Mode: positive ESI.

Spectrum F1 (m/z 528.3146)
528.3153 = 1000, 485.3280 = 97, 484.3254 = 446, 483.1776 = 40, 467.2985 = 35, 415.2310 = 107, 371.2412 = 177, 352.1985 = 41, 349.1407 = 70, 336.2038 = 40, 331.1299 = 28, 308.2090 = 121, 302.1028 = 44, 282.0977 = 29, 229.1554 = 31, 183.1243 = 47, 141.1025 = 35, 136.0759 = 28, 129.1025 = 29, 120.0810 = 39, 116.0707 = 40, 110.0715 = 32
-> Mass differences fit CO2 to 484.3254. By mass alone: 141.1025 C7H13N2O+, 136.0759 C8H10NO+, 129.1025 C6H13N2O+, 116.0707 C5H10NO2+, 110.0715 C5H8N3+. No confident formula. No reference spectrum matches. Elutes at 2.6 min.

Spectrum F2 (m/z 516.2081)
480.1855 = 102 C23H30NO10+ (loss of 2 H2O), 471.2255 = 110, 424.1612 = 158 C20H26NO9+ (loss of C3H8O3), 406.1512 = 367 C20H24NO8+ (loss of C3H10O4), 388.1399 = 229 C20H22NO7+ (loss of C3H12O5), 378.1560 = 509 C19H24NO7+ (loss of C4H10O5), 361.1488 = 102, 360.1451 = 1000, 332.1496 = 124 C18H22NO5+ (loss of C5H12O7), 314.1031 = 244, 304.1186 = 289 C16H18NO5+, 298.1284 = 123 C14H20NO6+, 286.1080 = 332, 268.0975 = 163 C16H14NO3+, 259.0822 = 164 C11H15O7+, 258.1131 = 746 C15H16NO3+, 256.0819 = 167 C11H14NO6+, 241.0714 = 354 C11H13O6+, 231.0872 = 128 C10H15O6+, 213.0764 = 213 C10H13O5+, 166.0867 = 397 C9H12NO2+, 120.0811 = 947
-> Ion C23H34NO12+, likely [M+H]+ of C23H33NO12; structure open. (p = 0.90). Elutes at 2.8 min.

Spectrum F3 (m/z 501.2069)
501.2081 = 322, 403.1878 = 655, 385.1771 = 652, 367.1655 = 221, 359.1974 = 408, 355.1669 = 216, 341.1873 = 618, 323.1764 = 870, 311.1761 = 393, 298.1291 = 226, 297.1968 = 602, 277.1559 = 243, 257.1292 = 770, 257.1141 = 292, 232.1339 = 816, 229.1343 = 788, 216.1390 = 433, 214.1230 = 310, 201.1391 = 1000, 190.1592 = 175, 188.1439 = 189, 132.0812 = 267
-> By mass alone: 132.0812 C9H10N+. Ranked ion formulas (unconfirmed): C22H33N2O11+, score 0.14. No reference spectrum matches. Elutes at 2.7 min.

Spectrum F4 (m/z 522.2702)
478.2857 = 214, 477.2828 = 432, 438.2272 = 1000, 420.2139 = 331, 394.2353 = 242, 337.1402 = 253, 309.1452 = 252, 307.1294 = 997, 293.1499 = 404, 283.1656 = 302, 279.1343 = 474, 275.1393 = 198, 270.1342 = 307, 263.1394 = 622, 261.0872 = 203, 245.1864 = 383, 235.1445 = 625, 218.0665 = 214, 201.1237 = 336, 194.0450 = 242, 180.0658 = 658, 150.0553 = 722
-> No confident formula. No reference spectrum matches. Elutes at 2.8 min.

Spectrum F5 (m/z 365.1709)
365.1706 = 217 C18H25N2O6+ (precursor), 347.1609 = 264 C18H23N2O5+ (loss of H2O), 319.1660 = 123 C17H23N2O4+ (loss of CH2O2), 303.1638 = 95, 302.1605 = 1000, 301.0862 = 72, 252.1044 = 134, 251.1007 = 442, 236.0923 = 448 C12H14NO4+ (loss of C6H11NO2), 233.0904 = 210, 228.1234 = 78 C11H18NO4+ (loss of C7H7NO2), 228.1058 = 67, 205.0950 = 64, 200.1286 = 201 C10H18NO3+ (loss of C8H7NO3), 192.1023 = 94 C11H14NO2+ (loss of C7H11NO4), 190.0867 = 88 C11H12NO2+ (loss of C7H13NO4), 182.1181 = 117 C10H16NO2+ (loss of C8H9NO4), 154.0842 = 241, 144.0660 = 64 C6H10NO3+, 137.0461 = 82, 130.0866 = 769 C6H12NO2+, 120.0810 = 94
-> Ion C18H25N2O6+, likely [M+H]+ of C18H24N2O6; structure open. (p = 0.73). Elutes at 2.8 min.

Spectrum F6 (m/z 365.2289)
330.1555 = 100, 320.1713 = 38, 320.1139 = 27, 303.1638 = 123, 302.1606 = 1000 C14H24NO6+ (loss of C2H9NO), 284.1497 = 28, 256.1551 = 24, 228.1236 = 85, 200.1285 = 178 C10H18NO3+ (loss of C6H15NO4), 189.0761 = 47 C8H13O5+ (loss of C8H20N2O2), 188.1286 = 27, 182.1180 = 93 C10H16NO2+ (loss of C6H17NO5), 158.1180 = 27, 130.0866 = 24, 120.0810 = 21, 103.0392 = 31
-> Ion formula probably C16H33N2O7+. (p = 0.55). Elutes at 2.9 min.

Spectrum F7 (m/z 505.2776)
468.2719 = 98, 462.2918 = 148, 461.2881 = 1000 C23H37N6O4+ (loss of CO2), 450.2605 = 60 C23H36N3O6+ (loss of CHN3), 444.2614 = 61 C23H34N5O4+ (loss of CH3NO2), 421.2532 = 63, 420.2500 = 121 C22H34N3O5+ (loss of C2H3N3O), 400.2363 = 56, 392.1932 = 64 C18H26N5O5+ (loss of C6H11NO), 359.1605 = 64 C19H23N2O5+ (loss of C5H14N4O), 322.1887 = 57, 296.1617 = 66 C14H22N3O4+, 287.1760 = 98 C17H23N2O2+, 263.1396 = 152 C14H19N2O3+, 259.1812 = 248 C16H23N2O+, 240.1067 = 53, 239.1033 = 71, 224.0923 = 62 C11H14NO4+, 175.1194 = 416 C6H15N4O2+, 158.0929 = 81 C6H12N3O2+, 146.0968 = 63 C10H12N+, 120.0811 = 53
-> Ion C24H37N6O6+, likely [M+H]+ of C24H36N6O6; structure open. (p = 0.84). Elutes at 2.8 min.

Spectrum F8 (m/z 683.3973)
629.4764 = 32, 629.2832 = 40, 528.2524 = 30, 426.2079 = 35, 343.2426 = 63, 342.2396 = 484 C17H32N3O4+, 342.1536 = 128, 245.1865 = 78 C12H25N2O3+, 245.1144 = 48, 229.1557 = 48 C11H21N2O3+, 229.1188 = 48 C10H17N2O4+, 225.1243 = 78 C11H17N2O3+, 212.1478 = 100, 211.1446 = 979 C11H19N2O2+, 197.1289 = 304 C10H17N2O2+, 184.1531 = 43, 183.1496 = 655 C10H19N2O+, 175.1189 = 38, 132.1021 = 55 C6H14NO2+, 129.1022 = 29, 118.0865 = 1000 C5H12NO2+, 116.0707 = 129 C5H10NO2+
-> Ion formula probably C32H55N6O10+. Another ion of the same compound would help confirm this. (p = 0.80). Elutes at 2.7 min.

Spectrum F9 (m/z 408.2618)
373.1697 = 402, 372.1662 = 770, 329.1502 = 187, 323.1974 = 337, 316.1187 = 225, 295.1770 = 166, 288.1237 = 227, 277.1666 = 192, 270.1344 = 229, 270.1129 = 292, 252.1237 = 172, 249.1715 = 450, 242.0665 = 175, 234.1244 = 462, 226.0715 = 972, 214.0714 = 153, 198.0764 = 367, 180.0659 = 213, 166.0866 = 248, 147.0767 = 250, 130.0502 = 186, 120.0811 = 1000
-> Ion formula probably C20H34N5O4+. A better scan would help confirm this. Elutes at 2.8 min.

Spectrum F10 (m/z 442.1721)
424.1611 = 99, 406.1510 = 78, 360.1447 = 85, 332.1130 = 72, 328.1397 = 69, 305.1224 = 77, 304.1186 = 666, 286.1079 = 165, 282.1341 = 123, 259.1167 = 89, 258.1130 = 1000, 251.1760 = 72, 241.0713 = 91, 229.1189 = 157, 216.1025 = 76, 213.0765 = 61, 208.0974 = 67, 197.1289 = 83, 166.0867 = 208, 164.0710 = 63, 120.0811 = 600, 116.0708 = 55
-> By mass alone: 166.0867 C9H12NO2+, 116.0708 C5H10NO2+. No confident formula. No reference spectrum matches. Elutes at 2.8 min.

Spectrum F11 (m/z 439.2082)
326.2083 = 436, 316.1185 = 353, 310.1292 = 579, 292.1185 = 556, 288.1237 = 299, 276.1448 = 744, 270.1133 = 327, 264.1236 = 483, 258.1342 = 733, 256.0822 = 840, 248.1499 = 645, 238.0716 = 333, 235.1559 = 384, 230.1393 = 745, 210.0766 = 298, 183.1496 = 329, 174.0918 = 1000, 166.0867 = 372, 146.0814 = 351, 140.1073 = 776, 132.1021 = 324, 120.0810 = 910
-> By mass alone: 166.0867 C9H12NO2+, 146.0814 C6H12NO3+, 140.1073 C8H14NO+, 132.1021 C6H14NO2+. No confident formula. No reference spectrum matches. Elutes at 2.8 min.

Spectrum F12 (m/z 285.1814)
285.1816 = 471 C14H25N2O4+ (precursor), 267.1716 = 44 C14H23N2O3+ (loss of H2O), 257.0932 = 42, 245.1291 = 578, 240.1797 = 82, 240.1234 = 35, 239.1760 = 1000 C13H23N2O2+ (loss of CH2O2), 239.1396 = 28, 222.1493 = 60 C13H20NO2+ (loss of CH5NO2), 221.1654 = 291 C13H21N2O+ (loss of CH2O2 + H2O), 217.1344 = 33, 208.0971 = 41 C11H14NO3+ (loss of C3H11NO), 197.1290 = 35, 194.1180 = 29, 166.0867 = 28, 156.1022 = 34, 140.1074 = 29, 131.0688 = 38, 130.0866 = 73 C6H12NO2+ (loss of C8H13NO2), 130.0654 = 203 C9H8N+ (loss of C5H17NO4), 128.0708 = 85 C6H10NO2+ (loss of C8H15NO2), 120.0810 = 78
-> Ion C14H25N2O4+, likely [M+H]+ of C14H24N2O4; structure open. (p = 0.74). Elutes at 2.8 min.

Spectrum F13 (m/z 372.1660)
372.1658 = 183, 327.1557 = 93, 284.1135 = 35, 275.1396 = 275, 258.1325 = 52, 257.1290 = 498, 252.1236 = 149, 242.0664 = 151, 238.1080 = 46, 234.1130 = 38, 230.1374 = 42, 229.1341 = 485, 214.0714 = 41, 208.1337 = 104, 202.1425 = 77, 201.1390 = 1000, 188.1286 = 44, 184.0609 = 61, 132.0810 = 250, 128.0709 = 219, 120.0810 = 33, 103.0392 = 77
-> The ion is C17H26NO8+. A better scan would help confirm this. Much of the strong signal is not assigned to this ion. Elutes at 2.8 min.

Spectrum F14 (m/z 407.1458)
389.1349 = 167 C19H21N2O7+ (loss of H2O), 372.1662 = 609, 361.1403 = 177 C18H21N2O6+ (loss of CH2O2), 354.1556 = 186, 343.1296 = 204 C18H19N2O5+ (loss of CH2O2 + H2O), 328.1762 = 348, 326.1607 = 229, 298.1287 = 253, 297.1241 = 648 C17H17N2O3+ (loss of C2H6O5), 293.1137 = 854 C14H17N2O5+ (loss of C5H6O3), 270.1341 = 245 C13H20NO5+ (loss of C6H3NO3), 252.1236 = 321 C13H18NO4+ (loss of C6H5NO4), 247.1081 = 173 C13H15N2O3+ (loss of C6H8O5), 242.0665 = 1000 C10H12NO6+ (loss of C9H11NO2), 219.1133 = 130 C12H15N2O2+ (loss of C7H8O6), 214.0715 = 309 C9H12NO5+ (loss of C10H11NO3), 208.1336 = 246 C12H18NO2+ (loss of C7H5NO6), 197.1652 = 247, 182.0816 = 141 C9H12NO3+, 169.1703 = 138, 132.0811 = 292 C9H10N+, 120.0810 = 428
-> Ion C19H23N2O8+, likely [M+H]+ of C19H22N2O8; structure open. (p = 0.79). Elutes at 2.8 min.

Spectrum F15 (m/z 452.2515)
408.2616 = 118 C20H34N5O4+ (loss of CO2), 347.2085 = 72 C18H27N4O3+ (loss of C3H7NO3), 296.1805 = 31, 295.1772 = 356 C14H23N4O3+ (loss of C7H11NO3), 278.1701 = 37, 277.1666 = 381 C14H21N4O2+ (loss of C7H13NO4), 269.1615 = 60 C12H21N4O3+ (loss of C9H13NO3), 250.1753 = 59, 249.1716 = 858 C13H21N4O+, 235.1279 = 66, 234.1243 = 1000 C12H16N3O2+, 164.0823 = 41 C8H10N3O+, 136.0872 = 52 C7H10N3+, 112.1123 = 31, 110.0715 = 104 C5H8N3+
-> Ion formula probably C21H34N5O6+. (p = 0.60). Elutes at 2.8 min.

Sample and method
Species: Streptomyces atratus
Mass spectrometer: Q Exactive
Medium: R2A
Extract: methanol-water (1:1)
Strain: Streptomyces atratus
Material: culture supernatant
Method: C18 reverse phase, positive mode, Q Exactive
Study: Populus trees 153 microbial isolates
Keywords: Populus tree, Plant-microbiome
Accession: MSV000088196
